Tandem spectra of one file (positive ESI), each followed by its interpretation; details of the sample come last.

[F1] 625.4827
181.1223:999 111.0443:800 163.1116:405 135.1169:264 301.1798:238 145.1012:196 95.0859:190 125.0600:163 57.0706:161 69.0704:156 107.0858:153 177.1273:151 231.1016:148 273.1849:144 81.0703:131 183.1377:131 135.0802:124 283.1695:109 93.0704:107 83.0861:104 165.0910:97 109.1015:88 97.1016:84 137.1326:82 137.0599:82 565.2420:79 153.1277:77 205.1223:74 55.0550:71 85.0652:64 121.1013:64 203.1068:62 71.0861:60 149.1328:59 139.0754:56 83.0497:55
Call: Small ions: 153.1277 C10H17O+, 149.1328 C11H17+, 145.1012 C11H13+, 137.1326 C10H17+, 125.0600 C7H9O2+, 111.0443 C6H7O2+, 109.1015 C8H13+, 107.0858 C8H11+, 97.1016 C7H13+, 95.0859 C7H11+, 93.0704 C7H9+, 85.0652 C5H9O+, 83.0861 C6H11+, 83.0497 C5H7O+, 81.0703 C6H9+, 71.0861 C5H11+, 69.0704 C5H9+, 57.0706 C4H9+, 55.0550 C4H7+. No formula scored well. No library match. tR 10.1 min.

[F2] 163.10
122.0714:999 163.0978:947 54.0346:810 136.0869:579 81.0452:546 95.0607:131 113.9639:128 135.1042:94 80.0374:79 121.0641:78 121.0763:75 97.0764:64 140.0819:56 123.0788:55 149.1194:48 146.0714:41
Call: Small ions: 121.0763 C7H9N2+, 95.0607 C5H7N2+, 81.0452 C4H5N2+, 54.0346 C3H4N+. No formula scored well. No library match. tR 10.2 min.

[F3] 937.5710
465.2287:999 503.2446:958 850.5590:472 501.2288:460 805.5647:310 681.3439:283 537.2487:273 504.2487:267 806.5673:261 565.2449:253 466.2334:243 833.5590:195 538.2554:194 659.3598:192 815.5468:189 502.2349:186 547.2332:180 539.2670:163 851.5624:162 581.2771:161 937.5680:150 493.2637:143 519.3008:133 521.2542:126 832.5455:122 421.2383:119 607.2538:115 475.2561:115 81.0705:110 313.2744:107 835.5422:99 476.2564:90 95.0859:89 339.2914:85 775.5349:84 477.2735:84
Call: Small ions: 95.0859 C7H11+, 81.0705 C6H9+. No formula scored well. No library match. tR 10.2 min.

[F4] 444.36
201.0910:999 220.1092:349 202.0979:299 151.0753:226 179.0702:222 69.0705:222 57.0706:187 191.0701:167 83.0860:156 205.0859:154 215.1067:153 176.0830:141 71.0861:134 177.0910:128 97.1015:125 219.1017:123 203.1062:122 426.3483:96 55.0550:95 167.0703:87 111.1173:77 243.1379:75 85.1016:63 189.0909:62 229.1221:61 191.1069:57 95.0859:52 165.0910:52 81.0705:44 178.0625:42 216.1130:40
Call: Small ions: 111.1173 C8H15+, 97.1015 C7H13+, 95.0859 C7H11+, 85.1016 C6H13+, 83.0860 C6H11+, 71.0861 C5H11+, 69.0705 C5H9+, 57.0706 C4H9+, 55.0550 C4H7+. No formula scored well. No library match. tR 10.2 min.

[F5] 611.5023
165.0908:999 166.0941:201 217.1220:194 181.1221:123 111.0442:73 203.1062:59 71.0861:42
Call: Small ions: 111.0442 C6H7O2+. No formula scored well. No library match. tR 10.1 min.

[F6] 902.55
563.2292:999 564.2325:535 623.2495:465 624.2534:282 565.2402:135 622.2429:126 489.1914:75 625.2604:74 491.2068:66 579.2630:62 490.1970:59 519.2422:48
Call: Best ion formula, uncertain: C55H73N4O7+. The selected precursor is its M+1 isotope peak. Confidence 0.63. tR 10.1 min.

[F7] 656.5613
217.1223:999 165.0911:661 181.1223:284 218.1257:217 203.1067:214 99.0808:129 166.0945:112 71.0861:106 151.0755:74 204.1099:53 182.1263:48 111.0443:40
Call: Small ions: 99.0808 C6H11O+, 71.0861 C5H11+. No formula scored well. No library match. tR 10.2 min.

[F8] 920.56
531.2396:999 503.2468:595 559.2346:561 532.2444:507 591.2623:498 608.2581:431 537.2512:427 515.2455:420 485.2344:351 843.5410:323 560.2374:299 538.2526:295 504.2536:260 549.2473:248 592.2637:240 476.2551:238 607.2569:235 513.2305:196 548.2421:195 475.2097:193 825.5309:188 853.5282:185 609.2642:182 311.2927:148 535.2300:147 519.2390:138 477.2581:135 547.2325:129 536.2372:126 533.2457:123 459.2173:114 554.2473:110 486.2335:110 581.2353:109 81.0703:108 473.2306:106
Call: Best ion formula, uncertain: C55H75N4O8+. The selected precursor is its M+1 isotope peak. Confidence 0.57. tR 10.2 min.

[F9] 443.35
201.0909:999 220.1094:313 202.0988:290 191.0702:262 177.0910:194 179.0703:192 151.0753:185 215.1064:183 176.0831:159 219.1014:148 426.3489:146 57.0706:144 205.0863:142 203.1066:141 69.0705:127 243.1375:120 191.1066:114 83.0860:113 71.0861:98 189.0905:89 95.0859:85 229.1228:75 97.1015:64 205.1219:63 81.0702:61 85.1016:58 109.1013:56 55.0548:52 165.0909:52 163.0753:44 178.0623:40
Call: Small ions: 109.1013 C8H13+, 97.1015 C7H13+, 95.0859 C7H11+, 85.1016 C6H13+, 83.0860 C6H11+, 81.0702 C6H9+, 71.0861 C5H11+, 69.0705 C5H9+, 57.0706 C4H9+, 55.0548 C4H7+. No formula scored well. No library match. tR 10.2 min.

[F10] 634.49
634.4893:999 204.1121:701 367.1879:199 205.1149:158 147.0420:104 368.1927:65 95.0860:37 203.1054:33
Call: Best ion formula, uncertain: C40H66NaO4+. The selected precursor is its M+1 isotope peak. Confidence 0.71. tR 10.2 min.

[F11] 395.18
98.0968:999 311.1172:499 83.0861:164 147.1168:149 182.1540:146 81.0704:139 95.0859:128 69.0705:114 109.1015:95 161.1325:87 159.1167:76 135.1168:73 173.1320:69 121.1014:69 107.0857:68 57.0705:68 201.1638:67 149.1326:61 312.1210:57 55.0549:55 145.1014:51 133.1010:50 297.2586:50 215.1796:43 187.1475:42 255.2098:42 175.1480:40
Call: Small ions: 173.1320 C13H17+, 161.1325 C12H17+, 159.1167 C12H15+, 149.1326 C11H17+, 145.1014 C11H13+, 109.1015 C8H13+, 107.0857 C8H11+, 98.0968 C6H12N+, 95.0859 C7H11+, 83.0861 C6H11+, 81.0704 C6H9+, 69.0705 C5H9+, 57.0705 C4H9+, 55.0549 C4H7+. No formula scored well. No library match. tR 10.1 min.

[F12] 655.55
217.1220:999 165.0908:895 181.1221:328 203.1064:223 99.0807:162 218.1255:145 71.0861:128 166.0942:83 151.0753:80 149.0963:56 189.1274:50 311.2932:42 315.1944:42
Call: Small ions: 149.0963 C10H13O+, 99.0807 C6H11O+, 71.0861 C5H11+. No formula scored well. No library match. tR 10.2 min.

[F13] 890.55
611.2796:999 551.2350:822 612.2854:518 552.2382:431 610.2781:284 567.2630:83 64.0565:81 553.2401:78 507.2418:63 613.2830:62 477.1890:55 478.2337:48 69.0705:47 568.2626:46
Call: The ion is C54H73N4O7+. The selected precursor is its M+1 isotope peak. tR 10.2 min.

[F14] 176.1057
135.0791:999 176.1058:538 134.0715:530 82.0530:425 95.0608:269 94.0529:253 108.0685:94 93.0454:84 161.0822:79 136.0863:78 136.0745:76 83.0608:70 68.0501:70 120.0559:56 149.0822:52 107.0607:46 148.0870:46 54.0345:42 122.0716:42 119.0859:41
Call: Small ions: 161.0822 C8H9N4+, 149.0822 C7H9N4+, 134.0715 C7H8N3+, 120.0559 C6H6N3+, 68.0501 C4H6N+. No formula scored well. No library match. tR 10.2 min.

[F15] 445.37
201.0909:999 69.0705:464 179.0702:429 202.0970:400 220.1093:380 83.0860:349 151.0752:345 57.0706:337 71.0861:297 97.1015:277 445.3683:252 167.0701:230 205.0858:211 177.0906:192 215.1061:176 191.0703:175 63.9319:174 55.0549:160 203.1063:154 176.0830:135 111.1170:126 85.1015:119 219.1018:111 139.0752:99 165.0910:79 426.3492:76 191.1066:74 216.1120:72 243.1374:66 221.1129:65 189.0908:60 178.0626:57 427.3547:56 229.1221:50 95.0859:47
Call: Small ions: 111.1170 C8H15+, 97.1015 C7H13+, 85.1015 C6H13+, 83.0860 C6H11+, 71.0861 C5H11+, 69.0705 C5H9+, 57.0706 C4H9+, 55.0549 C4H7+. No formula scored well. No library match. tR 10.2 min.

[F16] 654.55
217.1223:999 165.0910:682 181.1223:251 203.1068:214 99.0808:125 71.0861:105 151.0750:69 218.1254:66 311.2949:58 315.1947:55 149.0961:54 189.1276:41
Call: Small ions: 149.0961 C10H13O+, 99.0808 C6H11O+, 71.0861 C5H11+. No formula scored well. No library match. tR 10.1 min.

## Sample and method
Sample origin: Euphorbiaceae
Instrument: Q-Exactive Plus
Preparation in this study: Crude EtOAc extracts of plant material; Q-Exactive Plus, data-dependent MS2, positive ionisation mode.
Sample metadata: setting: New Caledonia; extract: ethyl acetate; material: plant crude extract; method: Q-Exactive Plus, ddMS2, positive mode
Data set: New Caledonian Euphorbiaceae part1
Accession: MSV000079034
